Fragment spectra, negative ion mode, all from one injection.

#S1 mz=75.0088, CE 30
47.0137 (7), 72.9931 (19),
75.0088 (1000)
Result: Composition C2H3O3-; not identified further. This scan alone may not settle the call. Retention 5.9 min.

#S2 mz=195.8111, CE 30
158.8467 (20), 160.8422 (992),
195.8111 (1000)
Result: Reads as inorganic or metal-containing ion. (p = 0.80). Retention 5.9 min.

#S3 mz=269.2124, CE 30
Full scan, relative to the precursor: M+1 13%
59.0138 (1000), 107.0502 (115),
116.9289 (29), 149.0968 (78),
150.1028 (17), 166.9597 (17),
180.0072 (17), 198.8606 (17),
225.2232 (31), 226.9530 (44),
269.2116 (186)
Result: Ion C16H29O3-, likely [M-H]- of C16H30O3; structure open. (p = 0.77). Retention 5.9 min.
Peaks: 269.2116 C16H29O3- (precursor); 107.0502 C7H7O-; 59.0138 C2H3O2-

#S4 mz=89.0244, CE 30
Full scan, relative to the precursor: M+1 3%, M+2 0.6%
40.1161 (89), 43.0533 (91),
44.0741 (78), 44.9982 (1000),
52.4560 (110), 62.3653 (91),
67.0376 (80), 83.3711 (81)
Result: Composition C3H5O3-; not identified further. May be an in-source fragment. (p = 1.00). Retention 6.0 min.
Peaks: 44.9982 CHO2- loss of C2H4O

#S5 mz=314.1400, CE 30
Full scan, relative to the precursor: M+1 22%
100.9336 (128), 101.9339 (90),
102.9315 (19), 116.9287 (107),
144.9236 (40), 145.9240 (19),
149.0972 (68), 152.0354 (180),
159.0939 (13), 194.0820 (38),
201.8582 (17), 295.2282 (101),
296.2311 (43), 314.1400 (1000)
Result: Ion C18H20NO4-, likely [M-H]- of C18H21NO4; structure open. Retention 5.9 min.

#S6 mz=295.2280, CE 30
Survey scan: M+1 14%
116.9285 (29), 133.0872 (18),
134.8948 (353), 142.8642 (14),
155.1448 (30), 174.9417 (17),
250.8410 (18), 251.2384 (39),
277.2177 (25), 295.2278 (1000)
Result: Composition C18H31O3-; not identified further. Retention 6.0 min.

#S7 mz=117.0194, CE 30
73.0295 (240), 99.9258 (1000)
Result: Composition C4H5O4-; not identified further. The spectrum may be mixed. Retention 5.9 min.

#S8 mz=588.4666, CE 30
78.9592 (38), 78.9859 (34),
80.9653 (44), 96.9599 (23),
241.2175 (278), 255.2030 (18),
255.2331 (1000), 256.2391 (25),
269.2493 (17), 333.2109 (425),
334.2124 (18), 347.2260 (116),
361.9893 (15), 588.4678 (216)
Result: Tentative composition C33H66NO5S-. (p = 0.54). Retention 6.0 min.
Possible structures for C33H67NO5S [M-H]- (probability): 0.21 2-(hexadecanoylamino)-3-hydroxyheptadecane-1-sulfonic acid, CCCCCCCCCCCCCCCC(=O)NC(CS(=O)(=O)O)C(O)CCCCCCCCCCCCCC; 0.79 other
Peaks: 588.4678 C33H66NO5S- (precursor); 347.2260 C18H35O4S-; 333.2109 C17H33O4S-; 255.2331 C16H31O2-; 241.2175 C15H29O2-; 80.9653 HO3S-

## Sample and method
Source: Lacticaseibacillus casei
Instrument: Thermo Orbitrap Exploris 120
Study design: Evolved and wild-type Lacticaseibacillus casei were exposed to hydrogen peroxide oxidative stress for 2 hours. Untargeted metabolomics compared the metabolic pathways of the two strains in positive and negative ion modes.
Sample: medium: MRS; time: 2 hours; genotype: wild type; treatment: hydrogen peroxide oxidative stress; material: bacterial cells; dose: 1.5 mM; method: negative ion mode, reversed phase
Data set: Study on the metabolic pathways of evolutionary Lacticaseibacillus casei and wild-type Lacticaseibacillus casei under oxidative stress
